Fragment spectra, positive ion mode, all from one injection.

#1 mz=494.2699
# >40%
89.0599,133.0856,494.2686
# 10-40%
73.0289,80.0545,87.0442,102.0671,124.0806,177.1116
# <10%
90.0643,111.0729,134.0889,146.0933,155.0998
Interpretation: Fragments with one fitting formula: 133.0856 C6H13O3+, 89.0599 C4H9O2+, 87.0442 C4H7O2+. Often a marker: 133.0856 (polyethylene glycol unit), 89.0599 (polyethylene glycol unit); isomers are possible. Retention 242 s.

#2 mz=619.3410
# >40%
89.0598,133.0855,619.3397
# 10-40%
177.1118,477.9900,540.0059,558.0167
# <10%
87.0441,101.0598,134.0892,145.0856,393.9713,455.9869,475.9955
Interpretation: Fragments with one fitting formula: 145.0856 C7H13O3+, 133.0855 C6H13O3+, 101.0598 C5H9O2+, 89.0598 C4H9O2+, 87.0441 C4H7O2+. Often a marker: 133.0855 (polyethylene glycol unit), 89.0598 (polyethylene glycol unit); isomers are possible. Retention 247 s.

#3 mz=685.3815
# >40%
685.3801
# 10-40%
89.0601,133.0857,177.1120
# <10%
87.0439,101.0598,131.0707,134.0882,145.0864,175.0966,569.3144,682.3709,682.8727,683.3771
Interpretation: Fragments with one fitting formula: 133.0857 C6H13O3+, 101.0598 C5H9O2+, 89.0601 C4H9O2+, 87.0439 C4H7O2+. Often a marker: 133.0857 (polyethylene glycol unit), 89.0601 (polyethylene glycol unit); isomers are possible. Retention 252 s.

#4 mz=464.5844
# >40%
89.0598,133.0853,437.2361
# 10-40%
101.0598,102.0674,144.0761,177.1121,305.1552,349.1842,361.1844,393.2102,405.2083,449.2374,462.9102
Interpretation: Fragments with one fitting formula: 144.0761 C5H10N3O2+, 101.0598 C5H9O2+, 89.0598 C4H9O2+. Often a marker: 89.0598 (polyethylene glycol unit); isomers are possible. Retention 253 s.

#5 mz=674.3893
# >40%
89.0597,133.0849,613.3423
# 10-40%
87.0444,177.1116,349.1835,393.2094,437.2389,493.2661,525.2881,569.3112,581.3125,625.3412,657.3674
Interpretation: Fragments with one fitting formula: 89.0597 C4H9O2+, 87.0444 C4H7O2+. Often a marker: 89.0597 (polyethylene glycol unit); isomers are possible. Retention 253 s.

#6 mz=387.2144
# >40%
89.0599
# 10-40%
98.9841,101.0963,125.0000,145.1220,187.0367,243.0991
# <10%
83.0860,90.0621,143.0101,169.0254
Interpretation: Likely bis[2-(2-butoxyethoxy)ethyl] hydrogen phosphate, CCCCOCCOCCOP(=O)(O)OCCOCCOCCCC (C16H35O8P, [M+H]+). Class: Organic phosphoric acids and derivatives. Retention 268 s.
Peak assignments: 89.0599: C4H9O2+ | 98.9841: H4O4P+ | 101.0963: C6H13O+ (piece *CCOCCCC) | 125.0000: C2H6O4P+ | 145.1220: C8H17O2+ (piece *CCOCCOCCCC) | 169.0254: C4H10O5P+ | 187.0367: C4H12O6P+ | 243.0991: C8H20O6P+ (piece *OP(=O)(O)OCCOCCOCCCC)
Possible structures for C16H35O8P [M+H]+ (probability): 70% bis[2-(2-butoxyethoxy)ethyl] hydrogen phosphate, CCCCOCCOCCOP(=O)(O)OCCOCCOCCCC | 30% other

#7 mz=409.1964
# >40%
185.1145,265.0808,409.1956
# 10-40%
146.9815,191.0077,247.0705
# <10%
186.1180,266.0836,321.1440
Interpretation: [M+Na]+ of C16H35O8P; best candidate, uncertain: bis[2-(2-butoxyethoxy)ethyl] hydrogen phosphate, CCCCOCCOCCOP(=O)(O)OCCOCCOCCCC. Class: Organic phosphoric acids and derivatives. Retention 268 s.
Peak assignments: 146.9815: C2H5NaO4P+ | 185.1145: C8H18NaO3+ | 191.0077: C4H9NaO5P+ | 247.0705: C8H17NaO5P+ loss of C8H18O3 | 265.0808: C8H19NaO6P+ loss of C8H16O2 | 321.1440: C12H27NaO6P+ loss of C4H8O2 | 409.1956: C16H35NaO8P+ precursor
Possible structures for C16H35O8P [M+Na]+ (probability): 69% bis[2-(2-butoxyethoxy)ethyl] hydrogen phosphate, CCCCOCCOCCOP(=O)(O)OCCOCCOCCCC | 31% other

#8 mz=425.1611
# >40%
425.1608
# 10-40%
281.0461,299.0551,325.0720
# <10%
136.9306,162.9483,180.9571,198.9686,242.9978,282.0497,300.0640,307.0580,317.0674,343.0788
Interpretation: Reads as metal adduct ion. Retention 269 s.

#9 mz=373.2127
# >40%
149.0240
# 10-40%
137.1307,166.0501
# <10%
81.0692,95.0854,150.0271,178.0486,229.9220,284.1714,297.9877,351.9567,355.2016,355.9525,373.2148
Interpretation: Ion C21H29N2O4+, likely [M+H]+ of C21H28N2O4; structure open. Class: Benzene and substituted derivatives. This scan alone may not settle the call. Retention 273 s.
Peak assignments: 81.0692: C6H9+ | 95.0854: C7H11+ | 149.0240: C8H5O3+ | 166.0501: C8H8NO3+ | 355.2016: C21H27N2O3+ loss of H2O | 373.2148: C21H29N2O4+ precursor

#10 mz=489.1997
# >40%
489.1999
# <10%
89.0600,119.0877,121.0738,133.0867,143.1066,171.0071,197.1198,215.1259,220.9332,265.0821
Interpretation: Best ion formula, uncertain: C26H30N2NaO6+. This scan alone may not settle the call. Retention 293 s.
Peak assignments: 121.0738: C5H10N2Na+ | 143.1066: C8H15O2+ | 197.1198: C14H15N+• | 215.1259: C9H20NaO4+ | 265.0821: C12H13N2O5+ | 489.1999: C26H30N2NaO6+ precursor

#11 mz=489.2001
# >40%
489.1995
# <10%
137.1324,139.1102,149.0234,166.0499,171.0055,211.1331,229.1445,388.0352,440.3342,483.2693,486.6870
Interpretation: Best ion formula, uncertain: C26H30N2NaO6+. This scan alone may not settle the call. Retention 299 s.
Peak assignments: 137.1324: C10H17+ | 149.0234: C8H5O3+ | 166.0499: C8H8NO3+ | 211.1331: C12H19O3+ | 489.1995: C26H30N2NaO6+ precursor

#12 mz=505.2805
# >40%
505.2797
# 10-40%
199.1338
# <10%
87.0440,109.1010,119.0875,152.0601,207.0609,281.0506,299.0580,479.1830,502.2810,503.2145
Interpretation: Fragments with one fitting formula: 109.1010 C8H13+, 87.0440 C4H7O2+. Retention 302 s.

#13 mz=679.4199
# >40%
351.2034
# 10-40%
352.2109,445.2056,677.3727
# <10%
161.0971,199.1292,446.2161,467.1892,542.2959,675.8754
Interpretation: Best ion formula, uncertain: C40H56N4NaO4+. Retention 311 s.

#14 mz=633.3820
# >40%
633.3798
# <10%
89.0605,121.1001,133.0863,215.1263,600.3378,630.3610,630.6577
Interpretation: Best ion formula, uncertain: C40H49N4O3+. This scan alone may not settle the call. Retention 331 s.
Peak assignments: 121.1001: C9H13+ | 633.3798: C40H49N4O3+ precursor

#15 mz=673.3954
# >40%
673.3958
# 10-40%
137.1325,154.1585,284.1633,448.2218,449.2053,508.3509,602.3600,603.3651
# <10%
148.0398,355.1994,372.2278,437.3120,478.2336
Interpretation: Best ion formula, uncertain: C39H53N4O6+. Retention 332 s.
Peak assignments: 137.1325: C10H17+ | 148.0398: C8H6NO2+ | 154.1585: C10H20N+ | 284.1633: C18H22NO2+ | 355.1994: C18H29NO6+• | 372.2278: C21H30N3O3+ | 437.3120: C23H41N4O4+ | 448.2218: C26H30N3O4+ | 449.2053: C26H29N2O5+ | 478.2336: C27H32N3O5+ loss of C12H21NO | 508.3509: C31H46N3O3+ loss of C8H7NO3 | 673.3958: C39H53N4O6+ precursor

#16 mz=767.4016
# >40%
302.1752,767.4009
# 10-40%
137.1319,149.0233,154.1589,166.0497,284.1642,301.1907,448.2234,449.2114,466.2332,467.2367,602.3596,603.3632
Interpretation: Ion C44H55N4O8+, likely [M+H]+ of C44H54N4O8; structure open. Retention 341 s.
Peak assignments: 137.1319: C10H17+ | 149.0233: C8H5O3+ | 154.1589: C10H20N+ | 166.0497: C8H8NO3+ | 284.1642: C18H22NO2+ | 301.1907: C18H25N2O2+ | 302.1752: C18H24NO3+ | 448.2234: C26H30N3O4+ | 449.2114: C31H29O3+ | 466.2332: C26H32N3O5+ | 767.4009: C44H55N4O8+ precursor

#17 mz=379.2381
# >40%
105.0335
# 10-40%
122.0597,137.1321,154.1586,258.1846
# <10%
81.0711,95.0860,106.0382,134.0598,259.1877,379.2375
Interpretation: [M+H]+ of C24H30N2O2; best candidate, uncertain: N-[(5-benzamido-1,3,3-trimethylcyclohexyl)methyl]benzamide, CC1(C)CC(NC(=O)c2ccccc2)CC(C)(CNC(=O)c2ccccc2)C1. Class: Benzene and substituted derivatives. Retention 342 s.
Peak assignments: 95.0860: C7H11+ | 105.0335: C7H5O+ | 122.0597: C7H8NO+ | 134.0598: C8H8NO+ | 137.1321: C10H17+ | 154.1586: C10H20N+ | 258.1846: C17H24NO+ loss of C7H7NO | 379.2375: C24H31N2O2+ precursor
Possible structures for C24H30N2O2 [M+H]+ (probability): 65% N-[(5-benzamido-1,3,3-trimethylcyclohexyl)methyl]benzamide, CC1(C)CC(NC(=O)c2ccccc2)CC(C)(CNC(=O)c2ccccc2)C1 | 4% N-[4-(2-benzamidopropan-2-yl)-1-methylcyclohexyl]benzamide, CC1(NC(=O)c2ccccc2)CCC(C(C)(C)NC(=O)c2ccccc2)CC1 | 31% other

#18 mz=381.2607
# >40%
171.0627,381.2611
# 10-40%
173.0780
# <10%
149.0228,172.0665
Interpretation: Best ion formula, uncertain: C20H38NaO5+. Retention 350 s.
Peak assignments: 171.0627: C6H12NaO4+ | 173.0780: C6H14NaO4+ | 381.2611: C20H38NaO5+ precursor

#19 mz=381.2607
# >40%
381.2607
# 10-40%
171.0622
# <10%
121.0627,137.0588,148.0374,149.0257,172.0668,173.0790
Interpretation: Best ion formula, uncertain: C20H38NaO5+. Retention 351 s.
Peak assignments: 121.0627: C6H10NaO+ | 171.0622: C6H12NaO4+ | 173.0790: C6H14NaO4+ | 381.2607: C20H38NaO5+ precursor

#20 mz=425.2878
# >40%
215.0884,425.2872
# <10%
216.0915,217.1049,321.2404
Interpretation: Ion C22H42NaO6+, likely [M+Na]+ of C22H42O6; structure open. Retention 352 s.
Peak assignments: 215.0884: C8H16NaO5+ | 217.1049: C8H18NaO5+ | 425.2872: C22H42NaO6+ precursor

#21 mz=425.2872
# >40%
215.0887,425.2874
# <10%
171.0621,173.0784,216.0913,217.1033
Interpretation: Ion C22H42NaO6+, likely [M+Na]+ of C22H42O6; structure open. Retention 355 s.
Peak assignments: 171.0621: C6H12NaO4+ | 173.0784: C6H14NaO4+ | 215.0887: C8H16NaO5+ | 425.2874: C22H42NaO6+ precursor

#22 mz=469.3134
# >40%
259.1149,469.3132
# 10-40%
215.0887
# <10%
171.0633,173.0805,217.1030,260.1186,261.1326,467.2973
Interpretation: Formula candidates: C24H46NaO7+ 0.45. Retention 356 s.

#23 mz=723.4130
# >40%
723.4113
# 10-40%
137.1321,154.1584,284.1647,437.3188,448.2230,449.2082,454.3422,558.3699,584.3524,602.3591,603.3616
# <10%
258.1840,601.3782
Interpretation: Ion C43H55N4O6+, likely [M+H]+ of C43H54N4O6; structure open. Retention 359 s.
Peak assignments: 137.1321: C10H17+ | 154.1584: C10H20N+ | 284.1647: C18H22NO2+ | 437.3188: C33H41+ | 448.2230: C26H30N3O4+ | 449.2082: C26H29N2O5+ | 454.3422: C28H44N3O2+ | 584.3524: C41H46NO2+ loss of C2H9N3O4 | 601.3782: C41H49N2O2+ loss of C2H6N2O4 | 602.3591: C36H48N3O5+ loss of C7H7NO | 723.4113: C43H55N4O6+ precursor

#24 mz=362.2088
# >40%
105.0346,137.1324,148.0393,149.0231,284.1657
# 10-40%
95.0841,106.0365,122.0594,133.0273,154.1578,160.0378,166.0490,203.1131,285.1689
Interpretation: Fragments with one fitting formula: 137.1324 C10H17+. Retention 360 s.

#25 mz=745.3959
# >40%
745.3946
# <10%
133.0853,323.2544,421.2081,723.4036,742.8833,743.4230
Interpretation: Best ion formula, uncertain: C43H54N4NaO6+. Another ion of the same compound would help confirm this. Retention 363 s.

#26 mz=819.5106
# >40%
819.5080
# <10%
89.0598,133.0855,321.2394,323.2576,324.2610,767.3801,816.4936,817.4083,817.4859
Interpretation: Fragments with one fitting formula: 133.0855 C6H13O3+, 89.0598 C4H9O2+. Often a marker: 133.0855 (polyethylene glycol unit); isomers are possible. Retention 363 s.

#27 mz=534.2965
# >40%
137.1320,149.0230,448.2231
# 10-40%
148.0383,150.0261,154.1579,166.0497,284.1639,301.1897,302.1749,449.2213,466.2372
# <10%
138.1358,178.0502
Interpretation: Fragments with one fitting formula: 137.1320 C10H17+. Retention 373 s.

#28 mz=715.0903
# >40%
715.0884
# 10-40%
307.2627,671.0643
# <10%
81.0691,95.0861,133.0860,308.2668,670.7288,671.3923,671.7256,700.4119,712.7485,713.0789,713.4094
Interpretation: Fragments with one fitting formula: 133.0860 C6H13O3+. Often a marker: 133.0860 (polyethylene glycol unit); isomers are possible. Retention 384 s.

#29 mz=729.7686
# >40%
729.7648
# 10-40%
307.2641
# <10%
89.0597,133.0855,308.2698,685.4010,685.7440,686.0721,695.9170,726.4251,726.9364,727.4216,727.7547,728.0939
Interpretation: Fragments with one fitting formula: 133.0855 C6H13O3+, 89.0597 C4H9O2+. Often a marker: 133.0855 (polyethylene glycol unit), 89.0597 (polyethylene glycol unit); isomers are possible. Retention 386 s.

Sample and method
Source given for the study: Marine Sediment
Mass spectrometer: impact
Sample: method: C18 RP-UHPLC, positive mode, Bruker maXis Impact; extract: 50% methanol; material: marine reef sediment
Title: SEED Sediment Samples Dec 2018
